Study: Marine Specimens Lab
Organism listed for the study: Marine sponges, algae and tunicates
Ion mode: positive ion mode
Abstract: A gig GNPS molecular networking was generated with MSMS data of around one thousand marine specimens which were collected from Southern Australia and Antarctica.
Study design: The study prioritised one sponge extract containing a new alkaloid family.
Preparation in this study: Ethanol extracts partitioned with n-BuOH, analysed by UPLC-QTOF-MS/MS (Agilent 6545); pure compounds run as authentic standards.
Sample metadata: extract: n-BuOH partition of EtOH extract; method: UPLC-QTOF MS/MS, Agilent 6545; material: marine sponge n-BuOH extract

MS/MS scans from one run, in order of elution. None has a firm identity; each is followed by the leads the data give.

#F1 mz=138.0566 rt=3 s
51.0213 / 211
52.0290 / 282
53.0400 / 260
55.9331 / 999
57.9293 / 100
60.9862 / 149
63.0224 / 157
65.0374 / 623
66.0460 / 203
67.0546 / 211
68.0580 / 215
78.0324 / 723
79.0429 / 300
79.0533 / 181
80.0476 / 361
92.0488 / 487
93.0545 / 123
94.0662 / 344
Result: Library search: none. Formula: undetermined. Neutral losses: CO2 to 94.0662. Fragments with one fitting formula: 94.0662 C6H8N+, 67.0546 C5H7+.

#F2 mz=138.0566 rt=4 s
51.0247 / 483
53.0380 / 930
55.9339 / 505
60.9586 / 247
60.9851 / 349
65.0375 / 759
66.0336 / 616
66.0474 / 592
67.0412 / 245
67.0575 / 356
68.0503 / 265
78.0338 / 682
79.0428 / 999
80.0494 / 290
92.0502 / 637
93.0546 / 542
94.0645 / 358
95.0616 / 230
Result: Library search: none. Formula: undetermined. Fragments with one fitting formula: 92.0502 C6H6N+, 80.0494 C5H6N+, 78.0338 C5H4N+, 68.0503 C4H6N+, 66.0336 C4H4N+.

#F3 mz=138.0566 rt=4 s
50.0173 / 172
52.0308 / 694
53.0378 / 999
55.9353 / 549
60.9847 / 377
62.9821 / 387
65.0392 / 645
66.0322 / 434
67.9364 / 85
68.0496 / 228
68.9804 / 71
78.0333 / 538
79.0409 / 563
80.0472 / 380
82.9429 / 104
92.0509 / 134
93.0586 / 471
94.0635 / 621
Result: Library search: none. Formula: undetermined. Neutral losses: CH2O2 to 92.0509. Fragments with one fitting formula: 68.0496 C4H6N+, 65.0392 C5H5+.

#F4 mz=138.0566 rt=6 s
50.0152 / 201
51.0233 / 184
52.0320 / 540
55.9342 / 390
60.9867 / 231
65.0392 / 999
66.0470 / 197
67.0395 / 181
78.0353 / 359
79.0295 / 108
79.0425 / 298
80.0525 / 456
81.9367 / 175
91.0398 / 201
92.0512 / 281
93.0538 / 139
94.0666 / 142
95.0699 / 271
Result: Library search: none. Formula: undetermined. Neutral losses: CO2 to 94.0666, CH2O2 to 92.0512, C2H4O2 to 78.0353. Fragments with one fitting formula: 65.0392 C5H5+, 51.0233 C4H3+.

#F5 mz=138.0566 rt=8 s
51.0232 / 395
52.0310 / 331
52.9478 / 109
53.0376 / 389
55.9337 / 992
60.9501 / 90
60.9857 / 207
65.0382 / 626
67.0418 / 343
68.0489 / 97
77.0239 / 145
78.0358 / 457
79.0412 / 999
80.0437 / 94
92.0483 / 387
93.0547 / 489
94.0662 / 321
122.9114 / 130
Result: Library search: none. Formula: undetermined. Neutral losses: CO2 to 94.0662, C2H4O2 to 78.0358. Fragments with one fitting formula: 94.0662 C6H8N+, 51.0232 C4H3+.

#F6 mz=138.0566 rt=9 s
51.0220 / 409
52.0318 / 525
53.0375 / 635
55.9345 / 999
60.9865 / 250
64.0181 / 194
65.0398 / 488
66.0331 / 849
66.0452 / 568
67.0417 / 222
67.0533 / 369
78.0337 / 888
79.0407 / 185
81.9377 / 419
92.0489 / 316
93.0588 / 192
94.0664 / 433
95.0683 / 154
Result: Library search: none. Formula: undetermined. Neutral losses: CO2 to 94.0664. Fragments with one fitting formula: 94.0664 C6H8N+, 78.0337 C5H4N+, 65.0398 C5H5+, 64.0181 C4H2N+.

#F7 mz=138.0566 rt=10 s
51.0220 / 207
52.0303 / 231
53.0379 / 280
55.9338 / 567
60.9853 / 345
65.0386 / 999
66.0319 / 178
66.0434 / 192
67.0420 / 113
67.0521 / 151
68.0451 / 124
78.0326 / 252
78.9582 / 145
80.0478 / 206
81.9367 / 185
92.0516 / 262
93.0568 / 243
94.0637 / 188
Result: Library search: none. Formula: undetermined. Neutral losses: CH2O2 to 92.0516. Fragments with one fitting formula: 65.0386 C5H5+.

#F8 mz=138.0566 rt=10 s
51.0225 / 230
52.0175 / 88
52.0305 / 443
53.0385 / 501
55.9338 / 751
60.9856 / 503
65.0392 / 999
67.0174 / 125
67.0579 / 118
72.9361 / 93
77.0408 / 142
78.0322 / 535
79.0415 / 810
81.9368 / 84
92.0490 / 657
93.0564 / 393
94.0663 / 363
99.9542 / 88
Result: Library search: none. Formula: undetermined. Neutral losses: CO2 to 94.0663. Fragments with one fitting formula: 94.0663 C6H8N+, 65.0392 C5H5+, 53.0385 C4H5+.

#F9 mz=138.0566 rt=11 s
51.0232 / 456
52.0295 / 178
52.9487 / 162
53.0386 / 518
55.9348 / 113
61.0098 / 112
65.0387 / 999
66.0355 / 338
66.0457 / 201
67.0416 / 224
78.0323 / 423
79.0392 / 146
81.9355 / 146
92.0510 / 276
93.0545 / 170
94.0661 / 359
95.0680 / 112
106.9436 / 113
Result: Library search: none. Formula: undetermined. Neutral losses: CO2 to 94.0661, CH2O2 to 92.0510. Fragments with one fitting formula: 94.0661 C6H8N+, 65.0387 C5H5+, 53.0386 C4H5+, 51.0232 C4H3+.

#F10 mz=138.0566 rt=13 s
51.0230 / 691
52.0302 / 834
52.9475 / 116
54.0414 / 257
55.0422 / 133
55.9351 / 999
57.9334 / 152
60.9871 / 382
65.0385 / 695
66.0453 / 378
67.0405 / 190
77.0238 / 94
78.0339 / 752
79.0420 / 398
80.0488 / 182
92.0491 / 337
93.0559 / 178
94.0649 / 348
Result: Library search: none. Formula: undetermined. Fragments with one fitting formula: 94.0649 C6H8N+, 78.0339 C5H4N+, 65.0385 C5H5+, 51.0230 C4H3+.

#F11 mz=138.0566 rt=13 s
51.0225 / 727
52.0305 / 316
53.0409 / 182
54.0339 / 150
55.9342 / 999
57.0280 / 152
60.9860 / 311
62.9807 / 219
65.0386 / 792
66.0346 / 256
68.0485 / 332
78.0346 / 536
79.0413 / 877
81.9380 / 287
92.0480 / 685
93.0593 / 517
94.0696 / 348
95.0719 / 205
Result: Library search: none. Formula: undetermined. Fragments with one fitting formula: 78.0346 C5H4N+, 66.0346 C4H4N+, 65.0386 C5H5+, 54.0339 C3H4N+.

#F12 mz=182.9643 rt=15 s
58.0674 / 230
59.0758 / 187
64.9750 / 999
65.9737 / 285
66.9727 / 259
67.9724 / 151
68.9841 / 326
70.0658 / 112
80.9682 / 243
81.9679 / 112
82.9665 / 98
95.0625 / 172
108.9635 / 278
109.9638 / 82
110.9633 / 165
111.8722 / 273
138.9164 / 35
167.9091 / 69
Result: Reads as inorganic or metal-containing ion.

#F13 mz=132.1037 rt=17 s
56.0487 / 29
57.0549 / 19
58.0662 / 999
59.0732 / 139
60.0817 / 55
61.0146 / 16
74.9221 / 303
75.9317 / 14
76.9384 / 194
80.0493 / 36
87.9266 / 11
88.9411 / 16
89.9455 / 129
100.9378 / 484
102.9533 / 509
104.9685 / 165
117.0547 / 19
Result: Likely formula C6H13NO2 ([M+H]+, ion C6H14NO2+). Some main peaks are unassigned, so the spectrum may be mixed.

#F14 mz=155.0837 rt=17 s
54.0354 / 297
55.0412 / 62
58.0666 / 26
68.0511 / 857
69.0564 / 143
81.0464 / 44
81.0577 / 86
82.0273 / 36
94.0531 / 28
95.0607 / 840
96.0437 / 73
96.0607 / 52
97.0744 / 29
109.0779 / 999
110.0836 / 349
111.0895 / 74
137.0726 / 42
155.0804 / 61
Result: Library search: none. Formula: undetermined. Neutral losses: CH2O2 to 109.0779. Fragments with one fitting formula: 95.0607 C5H7N2+.

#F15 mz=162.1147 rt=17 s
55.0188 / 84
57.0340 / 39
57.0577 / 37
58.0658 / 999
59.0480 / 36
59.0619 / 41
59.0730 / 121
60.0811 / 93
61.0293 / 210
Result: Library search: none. Formula: undetermined. Fragments with one fitting formula: 61.0293 C2H5O2+, 60.0811 C3H10N+, 58.0658 C3H8N+.

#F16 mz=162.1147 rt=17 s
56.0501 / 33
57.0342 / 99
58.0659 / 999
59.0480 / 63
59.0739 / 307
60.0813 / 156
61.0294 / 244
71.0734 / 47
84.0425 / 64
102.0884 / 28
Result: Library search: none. Formula: undetermined. Fragments with one fitting formula: 61.0294 C2H5O2+, 60.0813 C3H10N+, 58.0659 C3H8N+, 57.0342 C3H5O+.

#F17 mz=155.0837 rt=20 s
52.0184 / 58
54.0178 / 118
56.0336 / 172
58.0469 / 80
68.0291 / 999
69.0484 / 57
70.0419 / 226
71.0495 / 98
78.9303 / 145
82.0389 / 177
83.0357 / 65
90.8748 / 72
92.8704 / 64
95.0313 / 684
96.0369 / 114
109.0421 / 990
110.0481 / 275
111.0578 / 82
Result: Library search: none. Formula: undetermined. Neutral losses: C2H6O to 109.0421.

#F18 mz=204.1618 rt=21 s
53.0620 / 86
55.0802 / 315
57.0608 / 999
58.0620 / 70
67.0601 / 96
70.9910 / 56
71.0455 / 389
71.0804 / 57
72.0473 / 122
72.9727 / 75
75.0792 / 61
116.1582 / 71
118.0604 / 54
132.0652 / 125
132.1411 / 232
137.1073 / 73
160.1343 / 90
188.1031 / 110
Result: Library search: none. Formula: undetermined. Fragments with one fitting formula: 160.1343 C8H18NO2+, 137.1073 C8H13N2+.

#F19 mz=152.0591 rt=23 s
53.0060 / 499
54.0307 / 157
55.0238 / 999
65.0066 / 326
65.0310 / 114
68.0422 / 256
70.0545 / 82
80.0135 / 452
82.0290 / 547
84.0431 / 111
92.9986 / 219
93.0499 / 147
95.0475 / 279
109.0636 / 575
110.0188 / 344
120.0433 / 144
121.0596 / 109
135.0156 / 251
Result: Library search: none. Formula: undetermined. Fragments with one fitting formula: 82.0290 C4H4NO+, 80.0135 C4H2NO+.

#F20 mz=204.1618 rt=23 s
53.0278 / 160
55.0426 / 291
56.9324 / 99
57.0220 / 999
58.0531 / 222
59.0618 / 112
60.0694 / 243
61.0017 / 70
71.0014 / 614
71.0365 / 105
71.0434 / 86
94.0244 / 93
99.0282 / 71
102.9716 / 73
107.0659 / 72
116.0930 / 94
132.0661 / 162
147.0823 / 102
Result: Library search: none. Formula: undetermined.

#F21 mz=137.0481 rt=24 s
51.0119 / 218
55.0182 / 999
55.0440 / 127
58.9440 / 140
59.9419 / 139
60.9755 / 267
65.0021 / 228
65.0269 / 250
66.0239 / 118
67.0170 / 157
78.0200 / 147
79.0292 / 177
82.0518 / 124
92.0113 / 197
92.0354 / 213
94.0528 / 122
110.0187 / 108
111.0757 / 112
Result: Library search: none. Formula: undetermined.

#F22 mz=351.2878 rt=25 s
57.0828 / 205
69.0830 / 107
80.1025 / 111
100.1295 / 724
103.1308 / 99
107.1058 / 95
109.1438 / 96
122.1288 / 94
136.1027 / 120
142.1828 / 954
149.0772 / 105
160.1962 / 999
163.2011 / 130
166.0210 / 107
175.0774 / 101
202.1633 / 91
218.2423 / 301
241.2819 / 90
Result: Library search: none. Formula: undetermined.

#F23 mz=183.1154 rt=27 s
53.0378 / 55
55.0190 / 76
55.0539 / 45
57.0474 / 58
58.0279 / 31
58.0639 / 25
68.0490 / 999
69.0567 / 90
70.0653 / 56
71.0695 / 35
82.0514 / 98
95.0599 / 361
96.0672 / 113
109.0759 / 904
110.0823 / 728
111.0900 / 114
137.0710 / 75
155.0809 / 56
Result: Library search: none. Formula: undetermined. Fragments with one fitting formula: 55.0190 C3H3O+.

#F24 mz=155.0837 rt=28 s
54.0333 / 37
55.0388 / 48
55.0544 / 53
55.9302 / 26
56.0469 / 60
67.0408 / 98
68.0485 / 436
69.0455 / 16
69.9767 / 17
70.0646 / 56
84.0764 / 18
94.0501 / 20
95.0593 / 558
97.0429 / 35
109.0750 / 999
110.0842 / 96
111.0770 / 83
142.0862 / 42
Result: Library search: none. Formula: undetermined. Fragments with one fitting formula: 55.0544 C4H7+.

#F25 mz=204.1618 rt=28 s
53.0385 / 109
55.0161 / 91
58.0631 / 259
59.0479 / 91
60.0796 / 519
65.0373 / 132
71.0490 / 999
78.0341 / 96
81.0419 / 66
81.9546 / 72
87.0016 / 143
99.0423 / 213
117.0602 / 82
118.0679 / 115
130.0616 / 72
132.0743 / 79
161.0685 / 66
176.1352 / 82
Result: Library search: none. Formula: undetermined.
